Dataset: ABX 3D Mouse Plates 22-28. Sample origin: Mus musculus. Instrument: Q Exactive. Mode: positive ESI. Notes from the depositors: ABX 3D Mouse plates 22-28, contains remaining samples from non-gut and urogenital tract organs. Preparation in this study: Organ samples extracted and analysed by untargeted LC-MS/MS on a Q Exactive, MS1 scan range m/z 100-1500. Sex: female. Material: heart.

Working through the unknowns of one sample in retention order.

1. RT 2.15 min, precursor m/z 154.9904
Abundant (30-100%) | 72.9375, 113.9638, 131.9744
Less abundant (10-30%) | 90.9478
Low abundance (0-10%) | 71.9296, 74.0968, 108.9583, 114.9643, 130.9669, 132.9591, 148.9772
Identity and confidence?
Likely inorganic or metal-containing ion.

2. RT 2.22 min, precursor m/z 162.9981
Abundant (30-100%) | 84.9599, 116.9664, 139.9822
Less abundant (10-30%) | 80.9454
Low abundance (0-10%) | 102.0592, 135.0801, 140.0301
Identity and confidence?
Likely inorganic or metal-containing ion.

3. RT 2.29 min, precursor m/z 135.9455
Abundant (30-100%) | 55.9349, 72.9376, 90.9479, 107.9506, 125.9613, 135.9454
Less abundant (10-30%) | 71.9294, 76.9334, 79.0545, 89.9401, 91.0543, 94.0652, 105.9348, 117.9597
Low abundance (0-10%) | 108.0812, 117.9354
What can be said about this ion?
Likely inorganic or metal-containing ion.

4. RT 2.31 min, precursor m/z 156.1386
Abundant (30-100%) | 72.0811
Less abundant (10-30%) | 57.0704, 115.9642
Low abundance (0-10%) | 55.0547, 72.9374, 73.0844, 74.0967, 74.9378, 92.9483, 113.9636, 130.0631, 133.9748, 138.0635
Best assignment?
Likely formula C9H17NO ([M+H]+, ion C9H18NO+).
Peak assignments: m/z 57.0704 C4H9+; m/z 72.0811 C4H10N+

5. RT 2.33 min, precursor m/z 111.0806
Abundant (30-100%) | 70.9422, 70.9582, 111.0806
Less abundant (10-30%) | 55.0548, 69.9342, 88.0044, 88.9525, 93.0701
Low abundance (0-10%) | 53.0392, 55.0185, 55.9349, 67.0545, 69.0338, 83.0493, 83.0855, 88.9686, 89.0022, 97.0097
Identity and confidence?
Ion formula probably C7H11O+. Much of the strong signal is not assigned to this ion.

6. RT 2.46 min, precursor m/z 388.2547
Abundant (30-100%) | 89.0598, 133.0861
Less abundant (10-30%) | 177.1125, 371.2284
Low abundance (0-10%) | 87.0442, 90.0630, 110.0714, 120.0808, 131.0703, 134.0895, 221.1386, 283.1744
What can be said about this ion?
[M+NH4]+ of C16H34O9, probably Octaethylene glycol, OCCOCCOCCOCCOCCOCCOCCOCCO. Likely class: Organooxygen compounds.
Peak assignments: m/z 89.0598 C4H9O2+ (piece *CCOCCO); m/z 133.0861 C6H13O3+ (piece *CCOCCOCCO); m/z 177.1125 C8H17O4+ (piece *CCOCCOCCOCCO); m/z 371.2284 C16H35O9+
Possible structures for C16H34O9 [M+NH4]+ (probability): 0.90 Octaethylene glycol, OCCOCCOCCOCCOCCOCCOCCOCCO; 0.10 other

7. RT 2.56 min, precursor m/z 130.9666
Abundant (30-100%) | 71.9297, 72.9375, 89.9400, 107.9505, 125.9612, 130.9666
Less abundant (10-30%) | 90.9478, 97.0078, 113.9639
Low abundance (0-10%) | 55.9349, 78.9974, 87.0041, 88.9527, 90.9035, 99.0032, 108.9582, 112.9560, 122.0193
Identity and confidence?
Likely inorganic or metal-containing ion.

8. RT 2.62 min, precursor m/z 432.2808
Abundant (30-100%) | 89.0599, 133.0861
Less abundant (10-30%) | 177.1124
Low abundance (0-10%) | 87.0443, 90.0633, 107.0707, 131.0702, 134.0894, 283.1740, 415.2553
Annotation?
[M+NH4]+ of C18H38O10, probably Nonaethylene glycol, OCCOCCOCCOCCOCCOCCOCCOCCOCCO. Likely class: Organooxygen compounds.
Peak assignments: m/z 87.0443 C4H7O2+; m/z 89.0599 C4H9O2+ (piece *CCOCCO); m/z 133.0861 C6H13O3+ (piece *CCOCCOCCO); m/z 177.1124 C8H17O4+ (piece *CCOCCOCCOCCO); m/z 415.2553 C18H39O10+
Possible structures for C18H38O10 [M+NH4]+ (probability): 0.88 Nonaethylene glycol, OCCOCCOCCOCCOCCOCCOCCOCCOCCO; 0.12 other

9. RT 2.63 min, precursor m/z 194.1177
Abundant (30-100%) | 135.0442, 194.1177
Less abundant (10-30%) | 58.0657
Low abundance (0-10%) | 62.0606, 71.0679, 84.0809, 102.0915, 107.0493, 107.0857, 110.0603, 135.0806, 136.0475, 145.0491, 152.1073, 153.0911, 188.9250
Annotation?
[M]+ of C11H16NO2; best candidate, uncertain: (4-carboxyphenyl)methyl-trimethylazanium, C[N+](C)(C)Cc1ccc(C(=O)O)cc1.
Peak assignments: m/z 58.0657 C3H8N+; m/z 102.0915 C5H12NO+; m/z 107.0493 C7H7O+; m/z 135.0442 C8H7O2+; m/z 152.1073 C9H14NO+; m/z 194.1177 C11H16NO2+ precursor
Possible structures for C11H16NO2 [M]+ (probability): 0.57 (4-carboxyphenyl)methyl-trimethylazanium, C[N+](C)(C)Cc1ccc(C(=O)O)cc1; 0.06 (3-carboxyphenyl)methyl-trimethylazanium, C[N+](C)(C)Cc1cccc(C(=O)O)c1; 0.37 other

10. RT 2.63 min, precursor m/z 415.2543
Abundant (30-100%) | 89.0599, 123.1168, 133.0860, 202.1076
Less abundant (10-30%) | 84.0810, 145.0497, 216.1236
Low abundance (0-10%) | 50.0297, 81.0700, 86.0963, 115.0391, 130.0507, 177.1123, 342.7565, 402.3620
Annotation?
Fragments with one fitting formula: 133.0860 C6H13O3+, 123.1168 C9H15+, 115.0391 C5H7O3+, 89.0599 C4H9O2+, 84.0810 C5H10N+, 81.0700 C6H9+. Candidate ion formulas, none certain: C19H35N4O6+ 0.10.

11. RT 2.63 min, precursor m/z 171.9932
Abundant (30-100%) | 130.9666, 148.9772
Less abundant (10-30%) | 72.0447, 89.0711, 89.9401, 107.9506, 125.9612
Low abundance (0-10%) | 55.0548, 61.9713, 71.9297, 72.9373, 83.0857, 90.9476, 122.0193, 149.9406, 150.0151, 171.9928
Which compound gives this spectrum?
Likely inorganic or metal-containing ion.

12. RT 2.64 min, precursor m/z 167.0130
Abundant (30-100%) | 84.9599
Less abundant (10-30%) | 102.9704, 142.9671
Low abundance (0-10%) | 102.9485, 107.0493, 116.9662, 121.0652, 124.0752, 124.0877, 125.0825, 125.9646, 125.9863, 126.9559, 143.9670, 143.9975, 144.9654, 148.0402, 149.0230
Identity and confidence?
Likely inorganic or metal-containing ion.

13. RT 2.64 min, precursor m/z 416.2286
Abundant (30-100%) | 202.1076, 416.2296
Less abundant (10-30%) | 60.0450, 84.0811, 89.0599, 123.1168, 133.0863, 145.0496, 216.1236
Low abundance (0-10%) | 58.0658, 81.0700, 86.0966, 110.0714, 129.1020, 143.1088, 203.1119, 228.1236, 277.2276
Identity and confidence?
Likely formula C20H33NO8 ([M+H]+, ion C20H34NO8+). A better scan would help confirm this.
Peak assignments: m/z 60.0450 C2H6NO+; m/z 81.0700 C6H9+; m/z 84.0811 C5H10N+; m/z 86.0966 C5H12N+; m/z 89.0599 C4H9O2+; m/z 123.1168 C9H15+; m/z 133.0863 C6H13O3+; m/z 145.0496 C6H9O4+; m/z 202.1076 C9H16NO4+; m/z 216.1236 C10H18NO4+; m/z 416.2296 C20H34NO8+ precursor

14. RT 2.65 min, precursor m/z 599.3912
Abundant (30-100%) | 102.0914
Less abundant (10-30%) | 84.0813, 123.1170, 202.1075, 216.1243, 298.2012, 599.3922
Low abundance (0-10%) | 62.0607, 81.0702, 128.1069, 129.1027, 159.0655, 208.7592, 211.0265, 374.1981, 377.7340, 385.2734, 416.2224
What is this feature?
Fragments with one fitting formula: 123.1170 C9H15+, 102.0914 C5H12NO+, 84.0813 C5H10N+.

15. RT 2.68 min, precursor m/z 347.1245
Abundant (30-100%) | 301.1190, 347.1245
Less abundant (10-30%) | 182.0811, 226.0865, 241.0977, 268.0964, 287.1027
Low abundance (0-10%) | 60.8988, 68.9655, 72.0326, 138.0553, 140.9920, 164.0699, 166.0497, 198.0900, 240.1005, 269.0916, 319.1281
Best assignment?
Likely formula C17H18N2O6 ([M+H]+, ion C17H19N2O6+).
Peak assignments: m/z 138.0553 C7H8NO2+; m/z 164.0699 C9H10NO2+; m/z 166.0497 C8H8NO3+; m/z 182.0811 C9H12NO3+; m/z 226.0865 C14H12NO2+; m/z 240.1005 C12H16O5+•; m/z 241.0977 C14H13N2O2+; m/z 268.0964 C16H14NO3+; m/z 269.0916 C15H13N2O3+; m/z 287.1027 C15H15N2O4+; m/z 301.1190 C16H17N2O4+; m/z 319.1281 C16H19N2O5+; m/z 347.1245 C17H19N2O6+ precursor

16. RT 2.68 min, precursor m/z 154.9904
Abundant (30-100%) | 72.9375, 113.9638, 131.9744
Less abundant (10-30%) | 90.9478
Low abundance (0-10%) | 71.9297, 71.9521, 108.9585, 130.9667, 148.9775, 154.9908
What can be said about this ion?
Likely inorganic or metal-containing ion.

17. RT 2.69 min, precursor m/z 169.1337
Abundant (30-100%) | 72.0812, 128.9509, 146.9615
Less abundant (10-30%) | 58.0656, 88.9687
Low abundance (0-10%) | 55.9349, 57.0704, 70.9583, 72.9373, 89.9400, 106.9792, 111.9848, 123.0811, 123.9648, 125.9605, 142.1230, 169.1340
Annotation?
Ion formula probably C9H17N2O+. This ion alone may not settle the call. Much of the strong signal is not assigned to this ion.

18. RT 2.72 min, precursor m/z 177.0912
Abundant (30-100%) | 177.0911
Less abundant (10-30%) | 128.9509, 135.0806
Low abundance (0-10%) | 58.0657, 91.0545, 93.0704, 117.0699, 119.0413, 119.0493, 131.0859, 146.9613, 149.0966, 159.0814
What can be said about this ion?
The ion is C11H13O2+.
Peak assignments: m/z 91.0545 C7H7+; m/z 93.0704 C7H9+; m/z 117.0699 C9H9+; m/z 119.0493 C8H7O+; m/z 131.0859 C10H11+; m/z 135.0806 C9H11O+; m/z 149.0966 C10H13O+; m/z 159.0814 C11H11O+; m/z 177.0911 C11H13O2+ precursor
Possible structures for C11H12O2 [M+H]+ (probability): 0.16 Allyl phenylacetate, C=CCOC(=O)Cc1ccccc1; 0.05 4-(3-oxobutyl)benzaldehyde, CC(=O)CCc1ccc(C=O)cc1; 0.79 other

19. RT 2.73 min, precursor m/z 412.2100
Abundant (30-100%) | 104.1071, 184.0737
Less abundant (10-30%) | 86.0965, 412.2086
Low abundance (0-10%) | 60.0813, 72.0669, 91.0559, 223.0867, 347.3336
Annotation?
Tentatively the lipid LPC 9:1;O (C17H34NO8P, [M+H]+).
Peak assignments: m/z 86.0965 C5H12N+; m/z 104.1071 C5H14NO+; m/z 184.0737 C5H15NO4P+; m/z 412.2086 C17H35NO8P+ precursor

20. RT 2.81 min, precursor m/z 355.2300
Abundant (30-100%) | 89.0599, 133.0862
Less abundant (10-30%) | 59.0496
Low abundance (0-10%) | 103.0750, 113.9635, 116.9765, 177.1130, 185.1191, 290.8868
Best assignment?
Fragments with one fitting formula: 133.0862 C6H13O3+, 89.0599 C4H9O2+, 59.0496 C3H7O+.

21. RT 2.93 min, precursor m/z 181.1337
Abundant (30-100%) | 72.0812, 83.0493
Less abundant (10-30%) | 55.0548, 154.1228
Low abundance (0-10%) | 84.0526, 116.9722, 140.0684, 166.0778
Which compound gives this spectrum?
Likely formula C10H16N2O ([M+H]+, ion C10H17N2O+).
Peak assignments: m/z 55.0548 C4H7+; m/z 72.0812 C4H10N+; m/z 83.0493 C5H7O+; m/z 154.1228 C9H16NO+

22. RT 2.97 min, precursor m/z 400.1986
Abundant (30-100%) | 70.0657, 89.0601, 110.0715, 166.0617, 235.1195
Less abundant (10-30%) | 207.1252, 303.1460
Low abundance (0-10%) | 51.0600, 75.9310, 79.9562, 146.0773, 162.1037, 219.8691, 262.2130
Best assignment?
Likely O=C(O)C(Cc1ccccc1)NC(=O)C(Cc1cnc[nH]1)NC(=O)C1CCCN1 or a close isomer (C20H25N5O4, [M+H]+).
Peak assignments: m/z 70.0657 C4H8N+; m/z 110.0715 C5H8N3+; m/z 166.0617 C7H8N3O2+; m/z 207.1252 C10H15N4O+; m/z 235.1195 C11H15N4O2+; m/z 303.1460 C15H19N4O3+
Possible structures for C20H25N5O4 [M+H]+ (probability): 0.77 O=C(O)C(Cc1ccccc1)NC(=O)C(Cc1cnc[nH]1)NC(=O)C1CCCN1; 0.23 other

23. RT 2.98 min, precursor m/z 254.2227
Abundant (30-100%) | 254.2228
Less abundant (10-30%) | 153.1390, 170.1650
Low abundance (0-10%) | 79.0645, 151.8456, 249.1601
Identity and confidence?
Ion formula probably C14H28N3O+.
Peak assignments: m/z 153.1390 C9H17N2+; m/z 170.1650 C9H20N3+; m/z 254.2228 C14H28N3O+ precursor
Possible structures for C14H28N3O [M]+ (probability): 0.12 C[N+]1(CCN=C(N)C2CCCCC2)CCOCC1; 0.88 other

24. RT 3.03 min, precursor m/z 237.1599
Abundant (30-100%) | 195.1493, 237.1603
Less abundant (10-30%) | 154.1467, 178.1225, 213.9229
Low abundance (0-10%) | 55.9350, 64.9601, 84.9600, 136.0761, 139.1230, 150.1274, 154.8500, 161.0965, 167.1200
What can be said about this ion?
Ion formula probably C13H21N2O2+.
Peak assignments: m/z 136.0761 C8H10NO+; m/z 139.1230 C8H15N2+; m/z 178.1225 C11H16NO+; m/z 195.1493 C11H19N2O+; m/z 237.1603 C13H21N2O2+ precursor

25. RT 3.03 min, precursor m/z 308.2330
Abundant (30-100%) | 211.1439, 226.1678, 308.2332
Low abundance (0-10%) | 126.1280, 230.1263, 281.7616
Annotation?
Ion formula probably C17H30N3O2+. This ion alone may not settle the call.
Peak assignments: m/z 126.1280 C8H16N+; m/z 211.1439 C11H19N2O2+; m/z 308.2332 C17H30N3O2+ precursor
